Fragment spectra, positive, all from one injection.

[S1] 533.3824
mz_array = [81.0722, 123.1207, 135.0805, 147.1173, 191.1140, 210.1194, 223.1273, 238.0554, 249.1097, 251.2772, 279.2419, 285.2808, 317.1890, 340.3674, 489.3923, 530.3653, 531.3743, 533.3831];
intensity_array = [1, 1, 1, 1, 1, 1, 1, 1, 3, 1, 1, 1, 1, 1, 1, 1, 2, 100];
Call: Losses from the precursor: CO2 to 489.3923. Tentative composition C30H54NaO6+. Another ion of the same compound would help confirm this. Observed at 8.5 min.

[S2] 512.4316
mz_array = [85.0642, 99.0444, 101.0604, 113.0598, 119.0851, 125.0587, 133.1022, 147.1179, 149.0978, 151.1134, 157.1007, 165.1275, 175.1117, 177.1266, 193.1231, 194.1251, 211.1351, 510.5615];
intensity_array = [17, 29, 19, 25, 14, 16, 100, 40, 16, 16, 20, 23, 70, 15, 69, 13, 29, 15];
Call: Tentative composition C30H58NO5+. This scan alone may not settle the call. Observed at 8.7 min.

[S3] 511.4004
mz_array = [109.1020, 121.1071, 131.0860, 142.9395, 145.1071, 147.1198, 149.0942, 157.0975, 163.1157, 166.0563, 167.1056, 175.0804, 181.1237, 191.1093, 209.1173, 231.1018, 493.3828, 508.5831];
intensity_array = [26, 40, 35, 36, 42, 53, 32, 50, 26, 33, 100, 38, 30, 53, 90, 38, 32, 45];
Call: Tentative composition C30H55O6+. Another ion of the same compound would help confirm this. Some main peaks are unassigned, so the spectrum may be mixed. Observed at 8.5 min.

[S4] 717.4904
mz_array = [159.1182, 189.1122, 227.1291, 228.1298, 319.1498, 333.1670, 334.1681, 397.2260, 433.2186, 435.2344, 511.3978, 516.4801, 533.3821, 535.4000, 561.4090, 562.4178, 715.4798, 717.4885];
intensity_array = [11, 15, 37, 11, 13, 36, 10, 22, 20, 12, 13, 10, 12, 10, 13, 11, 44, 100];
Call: Formula: undetermined. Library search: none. Observed at 8.6 min.

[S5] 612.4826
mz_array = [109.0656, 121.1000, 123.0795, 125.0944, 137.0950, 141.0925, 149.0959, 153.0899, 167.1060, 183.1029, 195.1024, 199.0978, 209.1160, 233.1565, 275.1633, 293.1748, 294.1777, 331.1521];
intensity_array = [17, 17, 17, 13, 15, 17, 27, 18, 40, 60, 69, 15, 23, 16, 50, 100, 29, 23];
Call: Tentative composition C35H66NO7+. This scan alone may not settle the call. Observed at 8.8 min.
Ranked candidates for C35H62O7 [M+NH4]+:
- mosin B, CCCCCCCCCCCCC(O)C1CCC(C(O)CCCCCC(=O)CCCCC(O)CC2=CC(C)OC2=O)O1 (9%)
- Annonacinone, CCCCCCCCCCCCC(O)C1CCC(C(O)CCCCC(=O)CCCCCC(O)CC2=CC(C)OC2=O)O1 (5%)
- Molvizarin, CCCCCCCCCCC(O)C1CCC(C2CCC(C(O)CCCCCCCCC(O)CC3=CC(C)OC3=O)O2)O1 (4%)
- not listed (82%)

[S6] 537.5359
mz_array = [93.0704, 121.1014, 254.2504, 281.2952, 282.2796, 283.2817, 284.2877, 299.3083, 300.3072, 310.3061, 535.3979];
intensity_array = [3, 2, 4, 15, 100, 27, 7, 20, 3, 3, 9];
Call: Tentative composition C34H69N2O2+. This scan alone may not settle the call. Observed at 8.7 min.
Ranked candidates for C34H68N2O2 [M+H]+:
- N-[2-(hexadecanoylamino)ethyl]hexadecanamide, CCCCCCCCCCCCCCCC(=O)NCCNC(=O)CCCCCCCCCCCCCCC (25%)
- 2-hexyl-N-[2-(2-hexyldecanoylamino)ethyl]decanamide, CCCCCCCCC(CCCCCC)C(=O)NCCNC(=O)C(CCCCCC)CCCCCCCC (3%)
- not listed (72%)

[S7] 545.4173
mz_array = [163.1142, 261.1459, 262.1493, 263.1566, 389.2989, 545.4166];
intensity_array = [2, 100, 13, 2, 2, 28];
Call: Ion C32H58NaO5+, likely [M+Na]+ of C32H58O5; structure open. Observed at 8.8 min.
Ranked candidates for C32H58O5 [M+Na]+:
- CCCCCCCCCCCCCCCCCC(=O)OC1CCC(C)C23OC(C)C(CC(O)C12C)C3O (in silico) (4%)
- CCCCCCCCCCCCCCCCCC(=O)OC1CCC(O)C2CC(=O)OC(C)CCCCC12 (in silico) (3%)
- CCCCCCCCCCCCCCCCCOC1OC2OC3(C)CCC4C(C)CCC(C1C)C24OO3 (in silico) (3%)
- not listed (90%)

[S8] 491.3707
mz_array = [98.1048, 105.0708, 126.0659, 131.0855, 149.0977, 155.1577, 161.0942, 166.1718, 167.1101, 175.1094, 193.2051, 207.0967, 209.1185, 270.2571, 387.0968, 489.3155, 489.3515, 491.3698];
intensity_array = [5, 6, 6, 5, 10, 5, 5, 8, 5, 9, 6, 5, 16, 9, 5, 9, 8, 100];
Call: Small ions: 131.0855 C10H11+, 126.0659 C5H8N3O+, 105.0708 C8H9+. Formula: undetermined. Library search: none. Observed at 8.5 min.

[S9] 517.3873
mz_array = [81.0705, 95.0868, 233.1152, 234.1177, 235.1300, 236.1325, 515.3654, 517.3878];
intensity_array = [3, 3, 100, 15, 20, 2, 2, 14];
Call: Ion C30H54NaO5+, likely [M+Na]+ of C30H54O5; structure open. Observed at 8.7 min.

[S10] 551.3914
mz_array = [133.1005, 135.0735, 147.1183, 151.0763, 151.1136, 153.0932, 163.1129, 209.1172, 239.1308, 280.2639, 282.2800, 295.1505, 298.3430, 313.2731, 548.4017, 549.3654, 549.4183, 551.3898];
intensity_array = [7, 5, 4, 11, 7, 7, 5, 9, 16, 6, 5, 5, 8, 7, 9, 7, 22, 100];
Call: Tentative composition C30H56NaO7+. Another ion of the same compound would help confirm this. Observed at 8.5 min.

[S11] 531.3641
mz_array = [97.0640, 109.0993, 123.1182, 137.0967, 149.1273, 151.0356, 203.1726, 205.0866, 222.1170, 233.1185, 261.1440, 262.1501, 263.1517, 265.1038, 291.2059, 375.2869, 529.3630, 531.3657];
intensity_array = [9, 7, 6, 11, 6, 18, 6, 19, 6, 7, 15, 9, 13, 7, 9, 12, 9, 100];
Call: Tentative composition C30H52NaO6+. This scan alone may not settle the call. Observed at 8.8 min.

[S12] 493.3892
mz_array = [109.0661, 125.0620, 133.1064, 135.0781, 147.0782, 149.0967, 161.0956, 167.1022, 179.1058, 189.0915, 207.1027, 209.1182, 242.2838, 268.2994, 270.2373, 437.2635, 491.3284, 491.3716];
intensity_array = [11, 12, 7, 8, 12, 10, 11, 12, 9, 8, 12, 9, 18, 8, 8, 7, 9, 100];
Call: Small ions: 149.0967 C10H13O+. Formula: undetermined. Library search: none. Observed at 8.5 min.

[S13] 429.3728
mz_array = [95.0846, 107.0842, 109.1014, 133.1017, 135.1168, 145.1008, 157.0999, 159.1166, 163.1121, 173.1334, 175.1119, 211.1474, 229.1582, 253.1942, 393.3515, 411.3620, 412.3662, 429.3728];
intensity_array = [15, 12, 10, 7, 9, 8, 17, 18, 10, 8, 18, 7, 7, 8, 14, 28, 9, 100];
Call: Losses from the precursor: H2O to 411.3620, 2 H2O to 393.3515. [M+H]+ of C29H48O2; a weak lead is CCC(CCC(C)C1CCC2C3C(=O)C=C4CC(O)CCC4(C)C3CCC12C)C(C)C or something close to it. Observed at 8.5 min.
Ranked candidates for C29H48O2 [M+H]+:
- CCC(CCC(C)C1CCC2C3C(=O)C=C4CC(O)CCC4(C)C3CCC12C)C(C)C (24%)
- 6alpha-hydroxystigmast-4-en-3-one, CCC(CCC(C)C1CCC2C3CC(O)C4=CC(=O)CCC4(C)C3CCC12C)C(C)C (10%)
- CCC(CCC(C)C1CCC2C3C(C=O)=C4CC(O)CCC4(C)C3CCC12C)C(C)C (5%)
- not listed (61%)

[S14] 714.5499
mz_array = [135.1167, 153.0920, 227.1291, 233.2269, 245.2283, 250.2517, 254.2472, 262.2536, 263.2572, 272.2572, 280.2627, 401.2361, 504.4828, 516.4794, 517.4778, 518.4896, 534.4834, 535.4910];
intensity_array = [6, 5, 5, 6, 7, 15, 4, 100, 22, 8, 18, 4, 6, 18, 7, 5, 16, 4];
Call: Tentatively the lipid HexCer 34:2;O3 (C40H75NO9, [M+H]+). Observed at 8.5 min.

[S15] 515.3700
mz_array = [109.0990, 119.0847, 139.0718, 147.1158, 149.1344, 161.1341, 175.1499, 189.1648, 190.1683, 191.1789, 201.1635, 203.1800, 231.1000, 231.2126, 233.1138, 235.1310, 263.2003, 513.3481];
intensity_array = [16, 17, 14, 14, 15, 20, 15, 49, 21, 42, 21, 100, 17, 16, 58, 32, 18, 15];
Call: Formula: undetermined. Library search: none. Observed at 8.8 min.

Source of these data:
Sample origin: Homo sapiens
MS platform: maXis
Study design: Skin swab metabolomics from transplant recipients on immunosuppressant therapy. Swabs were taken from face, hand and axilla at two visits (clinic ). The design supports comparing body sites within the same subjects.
Time: lab visit
Extract: methanol 100%
Method: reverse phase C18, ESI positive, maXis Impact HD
Clinical group: transplant recipients, chronic illness
Side: Right
Material: face skin swab
Treatment: immunosuppressant therapy after organ transplant
Project: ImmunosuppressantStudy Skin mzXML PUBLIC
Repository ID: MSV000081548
